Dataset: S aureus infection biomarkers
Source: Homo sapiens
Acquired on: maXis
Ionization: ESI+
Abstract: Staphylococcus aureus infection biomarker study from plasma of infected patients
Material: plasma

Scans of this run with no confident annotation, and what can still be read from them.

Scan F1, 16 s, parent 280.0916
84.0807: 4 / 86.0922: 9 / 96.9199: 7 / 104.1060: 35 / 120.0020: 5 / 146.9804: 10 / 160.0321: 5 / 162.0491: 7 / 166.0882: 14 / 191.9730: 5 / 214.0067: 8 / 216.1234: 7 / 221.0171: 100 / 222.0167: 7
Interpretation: Ion formula C8H20NNaO6P+; adduct and structure open. This scan alone may not settle the call.

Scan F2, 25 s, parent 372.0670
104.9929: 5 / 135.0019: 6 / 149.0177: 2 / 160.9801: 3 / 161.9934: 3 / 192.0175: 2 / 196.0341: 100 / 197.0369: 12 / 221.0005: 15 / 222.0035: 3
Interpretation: Formula candidates: C15H19NO6PS+, score 0.23. Precursor loses C6H8O6 to 196.0341.

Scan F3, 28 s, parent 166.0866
91.0546: 9 C7H7+ (loss of C2H5NO2) / 93.0715: 4 C7H9+ (loss of C2H3NO2) / 102.0461: 2 / 103.0544: 100 C8H7+ (loss of CH5NO2) / 104.0581: 12 / 118.0657: 3 / 119.0741: 3 / 120.0807: 81 C8H10N+ (loss of CH2O2) / 121.0843: 10
Interpretation: [M+H]+ of C9H11NO2; best candidate, uncertain: Phenylalanine, NC(Cc1ccccc1)C(=O)O. Estimated probability 0.68.
Candidates for C9H11NO2 [M+H]+, with the chance of each: Phenylalanine, NC(Cc1ccccc1)C(=O)O (68%) | none of these (32%)

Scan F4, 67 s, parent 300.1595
137.0645: 5 / 155.0855: 5 C12H11+ / 159.0763: 4 / 160.0711: 4 / 161.0572: 5 / 183.0814: 7 C13H11O+ / 187.0738: 11 / 193.0670: 6 / 194.0732: 7 / 197.0976: 5 C14H13O+ / 199.0757: 19 C13H11O2+ / 202.0872: 5 C12H12NO2+ (loss of C6H10O) / 209.0666: 5 / 213.0952: 6 / 215.1059: 17 C14H15O2+ (loss of C4H7NO) / 223.0712: 5 / 225.0915: 15 C15H13O2+ (loss of C3H9NO) / 226.0946: 5 / 241.0870: 6 C15H13O3+ (loss of C3H9N) / 242.0927: 6 / 243.1024: 15 C15H15O3+ (loss of C3H7N) / 300.1583: 100 C18H22NO3+ (precursor)
Interpretation: [M+H]+ of C18H21NO3; probably Codeine, COc1ccc2c3c1OC1C(O)C=CC4C(C2)N(C)CCC341 or a near isomer. Estimated probability 0.75.
Candidates for C18H21NO3 [M+H]+, with the chance of each: Codeine, COc1ccc2c3c1OC1C(O)C=CC4C(C2)N(C)CCC341 (17%) | Pseudocodeine, COc1ccc2c3c1OC1C=CC(O)C4C(C2)N(C)CCC314 (11%) | Cc1cc(O)c2c3c1CC1C4C=CC(O)C(O2)C34CCN1C (5%) | COc1ccc2c3c1OC1CC(O)C=C4C(C2)N(C)CCC431 (in silico) (3%) | none of these (64%)

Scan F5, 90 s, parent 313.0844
138.0406: 9 C3H8NO5+ / 139.9923: 5 / 140.0174: 95 C6H6NOS+ / 141.0161: 5 / 149.0099: 11 / 150.0872: 5 / 166.0327: 100 C8H8NOS+ / 167.0348: 17 / 182.0275: 24 C8H8NO2S+ / 208.0428: 74 C10H10NO2S+ / 209.0506: 6 / 225.0677: 6 C13H9N2O2+ (loss of H8O3S) / 229.0661: 5 C9H13N2O3S+ (loss of C4H4O2)
Interpretation: [M+H]+ of C13H16N2O5S, probably Acetaminophen mercapturate, CC(=O)Nc1ccc(O)c(SCC(NC(C)=O)C(=O)O)c1. Likely class: Carboxylic acids and derivatives. Estimated probability 0.79.
Candidates for C13H16N2O5S [M+H]+, with the chance of each: Acetaminophen mercapturate, CC(=O)Nc1ccc(O)c(SCC(NC(C)=O)C(=O)O)c1 (79%) | none of these (21%)

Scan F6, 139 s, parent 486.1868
186.0924: 33 C12H12NO+ / 200.1081: 27 C13H14NO+ / 228.1050: 17 / 229.1035: 6 / 309.1146: 4 C19H17O4+ / 310.1167: 8 / 310.1536: 100 / 311.1595: 16 / 312.1581: 6 / 376.1446: 4 / 486.1880: 33 C24H28N3O8+ (precursor)
Interpretation: Tentatively Cc1nccn1CC1CCc2c(c3cccc(OC4OC(C(=O)O)C(O)C(O)C4O)c3n2C)C1=O or a related isomer (C24H27N3O8, [M+H]+). Likely class: Indoles and derivatives. Estimated probability 0.60.
Candidates for C24H27N3O8 [M+H]+, with the chance of each: Cc1nccn1CC1CCc2c(c3cccc(OC4OC(C(=O)O)C(O)C(O)C4O)c3n2C)C1=O (60%) | none of these (40%)

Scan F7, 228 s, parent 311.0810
92.0500: 9 C6H6N+ / 108.0448: 39 C6H6NO+ / 109.0483: 3 / 110.0601: 2 / 127.0516: 5 C5H7N2O2+ / 141.0548: 6 C7H9O3+ / 154.0625: 13 C6H8N3O2+ / 155.0684: 7 / 156.0124: 27 C6H6NO2S+ / 156.0774: 100 C6H10N3O2+ / 157.0477: 3 / 157.0802: 7 / 173.0587: 13 / 218.0252: 10 C6H8N3O4S+ (loss of C6H7N) / 230.0804: 6 / 236.0336: 2 / 245.1039: 14 C12H13N4O2+ (loss of H2O2S) / 246.1078: 2 / 311.0808: 9 C12H15N4O4S+ (precursor)
Interpretation: [M+H]+ of C12H14N4O4S, probably Sulfadimethoxine, COc1cc(NS(=O)(=O)c2ccc(N)cc2)nc(OC)n1. Likely class: Benzene and substituted derivatives. Estimated probability 0.79.
Candidates for C12H14N4O4S [M+H]+, with the chance of each: Sulfadimethoxine, COc1cc(NS(=O)(=O)c2ccc(N)cc2)nc(OC)n1 (79%) | sulphamoprine, COc1cc(OC)nc(NS(=O)(=O)c2ccc(N)cc2)n1 (9%) | Sulfadoxine, COc1ncnc(NS(=O)(=O)c2ccc(N)cc2)c1OC (5%) | none of these (7%)

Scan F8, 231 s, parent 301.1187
137.0618: 23 / 169.0911: 13 / 170.0947: 16 / 183.0914: 18 C12H11N2+ / 185.1063: 23 / 197.0735: 21 / 198.0785: 25 C9H12NO4+ / 198.1237: 12 / 199.0824: 19 / 200.1085: 13 C13H14NO+ / 209.1065: 12 C14H13N2+ (loss of C2H4O4) / 211.0858: 21 C13H11N2O+ (loss of C3H6O3) / 212.0926: 36 C10H14NO4+ (loss of C6H3N) / 213.1028: 57 C13H13N2O+ (loss of C3H4O3) / 225.0665: 32 C13H9N2O2+ (loss of C3H8O2) / 226.0719: 67 / 227.0768: 12 / 227.1175: 29 C14H15N2O+ (loss of C2H2O3) / 239.0815: 14 C14H11N2O2+ (loss of C2H6O2) / 240.0878: 53 / 241.0976: 100 C14H13N2O2+ (loss of C2H4O2) / 255.1123: 20 C15H15N2O2+ (loss of CH2O2)
Interpretation: Likely formula C16H16N2O4 ([M+H]+, ion C16H17N2O4+). Estimated probability 0.74.
